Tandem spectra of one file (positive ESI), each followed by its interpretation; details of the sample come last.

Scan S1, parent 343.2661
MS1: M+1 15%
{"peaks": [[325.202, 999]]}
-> Ion formula probably C20H39O2S+. This scan alone may not settle the call. Much of the strong signal is not assigned to this ion. RT = 4178 s CE 35.

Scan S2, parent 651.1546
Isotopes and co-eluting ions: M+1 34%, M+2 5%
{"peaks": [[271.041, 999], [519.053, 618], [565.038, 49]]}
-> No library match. Ranked ion formulas (unconfirmed): C23H32N4O16P+ (92% of fragment height). RT = 4193 s CE 35.

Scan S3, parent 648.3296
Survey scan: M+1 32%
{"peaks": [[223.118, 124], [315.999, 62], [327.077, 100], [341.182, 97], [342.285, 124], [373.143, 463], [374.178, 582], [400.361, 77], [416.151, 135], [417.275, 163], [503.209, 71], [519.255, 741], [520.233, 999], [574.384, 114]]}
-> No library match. No formula scored well. RT = 4240 s CE 35.

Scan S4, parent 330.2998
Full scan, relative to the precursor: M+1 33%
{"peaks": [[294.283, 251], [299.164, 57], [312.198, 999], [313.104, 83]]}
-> Ion formula probably C19H40NO3+. This scan alone may not settle the call. Much of the strong signal is not assigned to this ion. RT = 4258 s CE 35.

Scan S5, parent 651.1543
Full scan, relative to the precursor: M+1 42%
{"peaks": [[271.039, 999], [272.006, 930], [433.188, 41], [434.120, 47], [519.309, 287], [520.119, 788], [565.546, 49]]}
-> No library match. Ranked ion formulas (unconfirmed): C23H32N4O16P+ (64% of fragment height). RT = 4257 s CE 35.

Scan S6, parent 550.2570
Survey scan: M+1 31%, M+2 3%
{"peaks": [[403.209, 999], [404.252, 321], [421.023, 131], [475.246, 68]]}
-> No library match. Ranked ion formulas (unconfirmed): C27H40N3O7S+ (83% of fragment height). RT = 4215 s CE 35.

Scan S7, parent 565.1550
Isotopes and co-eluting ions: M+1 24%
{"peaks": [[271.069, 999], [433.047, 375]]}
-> Ion formula probably C26H29O14+. This scan alone may not settle the call. Much of the strong signal is not assigned to this ion. RT = 4155 s CE 35.

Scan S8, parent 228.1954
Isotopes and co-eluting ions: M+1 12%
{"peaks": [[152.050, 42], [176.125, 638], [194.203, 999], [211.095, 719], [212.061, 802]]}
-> Ion formula probably C13H26NO2+. Much of the strong signal is not assigned to this ion. RT = 4252 s CE 35.

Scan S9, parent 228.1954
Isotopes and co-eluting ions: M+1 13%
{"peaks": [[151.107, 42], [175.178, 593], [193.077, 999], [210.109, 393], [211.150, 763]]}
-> Ion formula probably C13H26NO2+. Much of the strong signal is not assigned to this ion. RT = 4239 s CE 35.

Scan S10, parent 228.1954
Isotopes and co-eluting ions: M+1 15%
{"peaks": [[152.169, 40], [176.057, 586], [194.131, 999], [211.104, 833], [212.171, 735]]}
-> Ion formula probably C13H26NO2+. Much of the strong signal is not assigned to this ion. RT = 4219 s CE 35.

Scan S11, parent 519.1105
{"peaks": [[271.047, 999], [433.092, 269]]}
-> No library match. Ranked ion formulas (unconfirmed): C28H23O8S+ (75% of fragment height). The spectrum may be mixed. RT = 4175 s CE 35.

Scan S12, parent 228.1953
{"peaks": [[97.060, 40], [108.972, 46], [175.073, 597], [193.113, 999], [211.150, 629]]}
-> Ion formula probably C13H26NO2+. This scan alone may not settle the call. Much of the strong signal is not assigned to this ion. RT = 4275 s CE 35.

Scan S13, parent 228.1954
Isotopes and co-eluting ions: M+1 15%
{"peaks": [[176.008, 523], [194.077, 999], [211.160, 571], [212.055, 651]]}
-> Ion formula probably C13H26NO2+. Much of the strong signal is not assigned to this ion. RT = 4216 s CE 35.

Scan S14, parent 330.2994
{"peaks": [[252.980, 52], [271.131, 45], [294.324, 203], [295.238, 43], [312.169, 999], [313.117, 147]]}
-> Ion formula probably C19H40NO3+. This scan alone may not settle the call. Much of the strong signal is not assigned to this ion. RT = 4254 s CE 35.

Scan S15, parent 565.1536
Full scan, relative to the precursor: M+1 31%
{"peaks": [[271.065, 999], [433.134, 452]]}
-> Ion formula probably C26H29O14+. This scan alone may not settle the call. RT = 4148 s CE 35.
Candidates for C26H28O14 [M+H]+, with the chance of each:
  Apiin, O=c1cc(-c2ccc(O)cc2)oc2cc(OC3OC(CO)C(O)C(O)C3OC3OCC(O)(CO)C3O)cc(O)c12, p=30%
  other, p=70%
Peak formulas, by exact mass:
  271.065 C8H15O10+
  433.134 C18H25O12+ loss of C8H4O2

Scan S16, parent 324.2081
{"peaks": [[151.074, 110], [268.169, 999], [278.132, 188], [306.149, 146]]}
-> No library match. Ranked ion formulas (unconfirmed): C20H26N3O+ (51% of fragment height). The spectrum may be mixed. RT = 4168 s CE 35.

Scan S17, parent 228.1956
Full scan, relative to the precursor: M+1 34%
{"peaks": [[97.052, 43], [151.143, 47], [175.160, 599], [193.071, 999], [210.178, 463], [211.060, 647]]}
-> Ion formula probably C13H26NO2+. This scan alone may not settle the call. Much of the strong signal is not assigned to this ion. RT = 4202 s CE 35.

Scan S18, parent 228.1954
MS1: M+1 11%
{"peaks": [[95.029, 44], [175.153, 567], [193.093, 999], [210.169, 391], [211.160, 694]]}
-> Ion formula probably C13H26NO2+. This scan alone may not settle the call. Much of the strong signal is not assigned to this ion. RT = 4237 s CE 35.

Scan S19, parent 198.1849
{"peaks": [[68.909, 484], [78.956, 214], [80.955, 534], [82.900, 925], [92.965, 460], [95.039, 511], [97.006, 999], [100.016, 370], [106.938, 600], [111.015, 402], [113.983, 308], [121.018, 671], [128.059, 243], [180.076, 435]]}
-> Ion formula probably C12H24NO+. Much of the strong signal is not assigned to this ion. The spectrum may be mixed. RT = 4183 s CE 35.

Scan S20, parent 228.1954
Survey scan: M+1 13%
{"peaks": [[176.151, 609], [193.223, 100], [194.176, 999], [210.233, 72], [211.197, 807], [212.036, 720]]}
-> Ion formula probably C13H26NO2+. Much of the strong signal is not assigned to this ion. RT = 4215 s CE 35.

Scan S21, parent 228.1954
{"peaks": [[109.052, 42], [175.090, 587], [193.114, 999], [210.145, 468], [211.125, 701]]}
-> Ion formula probably C13H26NO2+. This scan alone may not settle the call. Much of the strong signal is not assigned to this ion. RT = 4273 s CE 35.

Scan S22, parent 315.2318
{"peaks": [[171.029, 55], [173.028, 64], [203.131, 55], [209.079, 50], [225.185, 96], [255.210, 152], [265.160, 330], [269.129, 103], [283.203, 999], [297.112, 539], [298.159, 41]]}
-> Ion formula probably C21H31O2+. RT = 4228 s CE 35.

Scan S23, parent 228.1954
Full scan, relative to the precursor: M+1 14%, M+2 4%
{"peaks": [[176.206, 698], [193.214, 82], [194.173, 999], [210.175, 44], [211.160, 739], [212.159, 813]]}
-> Ion formula probably C13H26NO2+. Much of the strong signal is not assigned to this ion. RT = 4250 s CE 35.

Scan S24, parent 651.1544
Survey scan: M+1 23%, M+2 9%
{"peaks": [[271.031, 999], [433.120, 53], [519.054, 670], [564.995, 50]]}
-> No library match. Ranked ion formulas (unconfirmed): C23H32N4O16P+ (88% of fragment height). RT = 4229 s CE 35.

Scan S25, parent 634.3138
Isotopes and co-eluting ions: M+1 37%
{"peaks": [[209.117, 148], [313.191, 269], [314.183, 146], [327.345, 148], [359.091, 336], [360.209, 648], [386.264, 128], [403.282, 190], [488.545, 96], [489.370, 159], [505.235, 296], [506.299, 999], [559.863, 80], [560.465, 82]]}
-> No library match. Ranked ion formulas (unconfirmed): C35H44N3O8+ (74% of fragment height). RT = 4201 s CE 35.

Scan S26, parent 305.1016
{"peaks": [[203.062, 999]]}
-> Ion formula probably C16H17O6+. This scan alone may not settle the call. Much of the strong signal is not assigned to this ion. RT = 4185 s CE 35.

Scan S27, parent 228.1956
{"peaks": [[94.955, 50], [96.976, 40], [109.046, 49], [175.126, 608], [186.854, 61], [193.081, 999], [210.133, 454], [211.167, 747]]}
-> Ion formula probably C13H26NO2+. Much of the strong signal is not assigned to this ion. RT = 4200 s CE 35.

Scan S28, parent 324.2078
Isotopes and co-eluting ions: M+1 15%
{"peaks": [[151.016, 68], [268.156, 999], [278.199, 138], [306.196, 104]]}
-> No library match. Ranked ion formulas (unconfirmed): C20H26N3O+ (59% of fragment height). RT = 4174 s CE 35.

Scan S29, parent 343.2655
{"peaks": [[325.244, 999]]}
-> Ion formula probably C20H39O2S+. This scan alone may not settle the call. Much of the strong signal is not assigned to this ion. RT = 4176 s CE 35.

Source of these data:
Listed for the study as a whole: Petroselinum crispum, blank sample
MS platform: LTQ-FT (Thermo Fisher Scientific)
Run details: cultivar: Paramount; organism: Petroselinum crispum; treatment: greenhouse grown; tissue: shoot
Data set: LC-MS analysis of parsley
Accession: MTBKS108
